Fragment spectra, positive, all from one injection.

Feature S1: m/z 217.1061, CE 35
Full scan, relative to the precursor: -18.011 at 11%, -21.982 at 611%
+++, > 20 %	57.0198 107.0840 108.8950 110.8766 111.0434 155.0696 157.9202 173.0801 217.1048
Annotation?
Ion C10H17O5+, likely [M+H]+ of C10H16O5; structure open. A better scan would help confirm this. (p = 0.76). RT = 796 s.
Candidates, with the chance of each: Lactone G (AA-DEG), O=C1CCCCC(=O)OCCOCCO1 as [M+H]+ (0.30) | bis(2-hydroxyethyl) hexanedioate, O=C(CCCCC(=O)OCCO)OCCO as [M+H-H2O]+ (0.12) | something else (0.58)
Peak assignments: 107.0840 C8H11+ | 111.0434 C6H7O2+ | 155.0696 C8H11O3+ | 173.0801 C8H13O4+ | 217.1048 C10H17O5+ (precursor)

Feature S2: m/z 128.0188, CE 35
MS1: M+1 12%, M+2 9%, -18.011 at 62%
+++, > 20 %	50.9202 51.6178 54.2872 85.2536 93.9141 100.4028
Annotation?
Reads as inorganic or metal-containing ion. A better scan would help confirm this. (p = 0.78). RT = 803 s

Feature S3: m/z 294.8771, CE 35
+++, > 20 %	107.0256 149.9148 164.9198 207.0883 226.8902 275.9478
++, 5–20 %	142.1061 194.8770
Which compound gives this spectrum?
Reads as inorganic or metal-containing ion. (p = 0.65). RT = 810 s

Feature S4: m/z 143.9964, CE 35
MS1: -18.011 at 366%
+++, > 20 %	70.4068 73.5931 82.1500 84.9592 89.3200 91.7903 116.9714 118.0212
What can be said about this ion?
Reads as inorganic or metal-containing ion. A better scan would help confirm this. (p = 0.78). RT = 803 s

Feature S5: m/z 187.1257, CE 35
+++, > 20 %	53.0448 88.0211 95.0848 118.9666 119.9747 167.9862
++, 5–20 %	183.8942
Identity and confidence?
Ion formula C9H19N2S+; adduct and structure open. A better scan would help confirm this. Some main peaks are unassigned, so the spectrum may be mixed. The spectrum may be mixed. RT = 809 s

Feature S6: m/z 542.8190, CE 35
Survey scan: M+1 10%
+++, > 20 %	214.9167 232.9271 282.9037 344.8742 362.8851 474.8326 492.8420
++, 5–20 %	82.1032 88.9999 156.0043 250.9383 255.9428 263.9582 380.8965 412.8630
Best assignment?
Reads as inorganic or metal-containing ion. (p = 0.80). RT = 818 s

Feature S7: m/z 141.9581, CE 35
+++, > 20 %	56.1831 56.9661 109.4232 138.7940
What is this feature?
Reads as inorganic or metal-containing ion. A better scan would help confirm this. (p = 0.78). RT = 805 s

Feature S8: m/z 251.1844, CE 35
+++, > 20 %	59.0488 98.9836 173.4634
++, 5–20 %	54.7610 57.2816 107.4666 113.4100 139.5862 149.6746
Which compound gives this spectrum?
Ion formula C12H27O5+; adduct and structure open. A better scan would help confirm this. Some main peaks are unassigned, so the spectrum may be mixed. The spectrum may be mixed. RT = 797 s

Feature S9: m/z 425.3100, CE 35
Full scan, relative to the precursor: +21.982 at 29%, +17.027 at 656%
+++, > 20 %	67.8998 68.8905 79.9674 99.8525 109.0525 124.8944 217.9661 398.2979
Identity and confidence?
Best ion formula, uncertain: C21H45O8+. A better scan would help confirm this. Some main peaks are unassigned, so the spectrum may be mixed. RT = 801 s

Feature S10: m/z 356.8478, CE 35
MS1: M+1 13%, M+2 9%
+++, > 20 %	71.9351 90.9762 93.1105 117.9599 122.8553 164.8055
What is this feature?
Reads as inorganic or metal-containing ion. (p = 0.65). RT = 814 s

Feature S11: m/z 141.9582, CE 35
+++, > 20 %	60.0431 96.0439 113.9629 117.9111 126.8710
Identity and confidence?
Reads as inorganic or metal-containing ion. (p = 0.65). RT = 811 s

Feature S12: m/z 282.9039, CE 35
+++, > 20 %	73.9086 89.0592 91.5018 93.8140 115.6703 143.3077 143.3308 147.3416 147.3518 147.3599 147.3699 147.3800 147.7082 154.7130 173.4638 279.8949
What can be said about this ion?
Reads as inorganic or metal-containing ion. A better scan would help confirm this. (p = 0.78) The spectrum may be mixed. RT = 809 s

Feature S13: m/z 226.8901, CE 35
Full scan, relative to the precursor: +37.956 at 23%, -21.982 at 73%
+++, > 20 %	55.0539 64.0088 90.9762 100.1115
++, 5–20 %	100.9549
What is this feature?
Unknown. RT = 808 s

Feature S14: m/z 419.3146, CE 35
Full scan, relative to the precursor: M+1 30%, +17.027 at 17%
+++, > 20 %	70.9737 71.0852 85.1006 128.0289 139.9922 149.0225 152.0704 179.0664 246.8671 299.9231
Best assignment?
Best ion formula, uncertain: C26H43O4+. Some main peaks are unassigned, so the spectrum may be mixed. RT = 807 s

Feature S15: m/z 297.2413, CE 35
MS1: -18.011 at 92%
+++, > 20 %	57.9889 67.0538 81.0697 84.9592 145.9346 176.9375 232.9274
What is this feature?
Best ion formula, uncertain: C18H33O3+. Some main peaks are unassigned, so the spectrum may be mixed. RT = 809 s

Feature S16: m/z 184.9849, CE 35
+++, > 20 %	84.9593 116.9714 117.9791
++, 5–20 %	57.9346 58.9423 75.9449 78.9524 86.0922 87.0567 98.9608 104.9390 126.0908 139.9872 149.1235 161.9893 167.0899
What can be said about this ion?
Reads as inorganic or metal-containing ion. A better scan would help confirm this. (p = 0.78). RT = 807 s

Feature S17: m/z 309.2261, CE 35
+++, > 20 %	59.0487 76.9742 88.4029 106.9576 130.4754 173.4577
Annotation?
Tentatively PPG (5), CC(O)COC(C)COC(C)COC(C)COC(C)CO (C15H32O6, [M+H]+). Some main peaks are unassigned, so the spectrum may be mixed. RT = 799 s

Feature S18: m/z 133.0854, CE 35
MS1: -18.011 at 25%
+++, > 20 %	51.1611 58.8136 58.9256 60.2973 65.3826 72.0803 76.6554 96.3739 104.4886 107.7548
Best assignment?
Ion formula C6H13O3+; adduct and structure open. A better scan would help confirm this. Some main peaks are unassigned, so the spectrum may be mixed. RT = 804 s

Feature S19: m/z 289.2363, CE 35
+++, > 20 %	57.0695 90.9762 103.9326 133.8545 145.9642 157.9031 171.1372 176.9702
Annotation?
Best ion formula, uncertain: C16H33O4+. (p = 0.84) The spectrum may be mixed. RT = 798 s.
Peak assignments: 57.0695 C4H9+ | 171.1372 C10H19O2+

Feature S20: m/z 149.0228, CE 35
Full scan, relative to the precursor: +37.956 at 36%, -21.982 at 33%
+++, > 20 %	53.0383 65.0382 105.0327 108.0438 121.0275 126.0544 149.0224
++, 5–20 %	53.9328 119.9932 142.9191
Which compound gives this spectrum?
Ion formula C8H5O3+; adduct and structure open. RT = 808 s

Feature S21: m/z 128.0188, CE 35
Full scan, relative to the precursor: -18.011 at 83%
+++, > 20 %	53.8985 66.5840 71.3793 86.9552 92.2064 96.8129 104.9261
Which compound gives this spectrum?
Reads as inorganic or metal-containing ion. A better scan would help confirm this. (p = 0.78). RT = 806 s

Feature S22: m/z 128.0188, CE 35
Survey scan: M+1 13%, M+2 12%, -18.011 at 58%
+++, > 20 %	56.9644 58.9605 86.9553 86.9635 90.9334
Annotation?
Reads as inorganic or metal-containing ion. (p = 0.80). RT = 816 s

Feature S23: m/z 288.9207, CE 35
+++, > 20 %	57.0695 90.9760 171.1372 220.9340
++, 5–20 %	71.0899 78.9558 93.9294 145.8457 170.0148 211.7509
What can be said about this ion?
No confident match or formula. RT = 810 s

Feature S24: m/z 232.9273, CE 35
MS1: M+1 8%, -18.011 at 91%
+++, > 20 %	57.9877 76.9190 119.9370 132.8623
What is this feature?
Reads as inorganic or metal-containing ion. (p = 0.65). RT = 813 s

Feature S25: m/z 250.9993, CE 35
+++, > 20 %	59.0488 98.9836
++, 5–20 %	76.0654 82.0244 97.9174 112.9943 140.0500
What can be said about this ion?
Tentatively Bis-(1-chloro-2-propyl) phosphate, CC(CCl)OP(=O)(O)OC(C)CCl (C6H13Cl2O4P, [M+H]+). A better scan would help confirm this. (p = 0.66) The spectrum may be mixed. RT = 811 s.
Candidates for C6H13Cl2O4P [M+H]+, with the chance of each: Bis-(1-chloro-2-propyl) phosphate, CC(CCl)OP(=O)(O)OC(C)CCl (0.66) | something else (0.34)
Peak assignments: 59.0488 C3H7O+

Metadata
Species: Homo sapiens
Instrument: Obitrap ID-X Tribrid
Material: tibial bone
Method: HILIC, positive ESI, metabolomics
Decomposition stage: Skeletonised
Time: 219 days post-mortem
Clinical group: deceased body donor
Project: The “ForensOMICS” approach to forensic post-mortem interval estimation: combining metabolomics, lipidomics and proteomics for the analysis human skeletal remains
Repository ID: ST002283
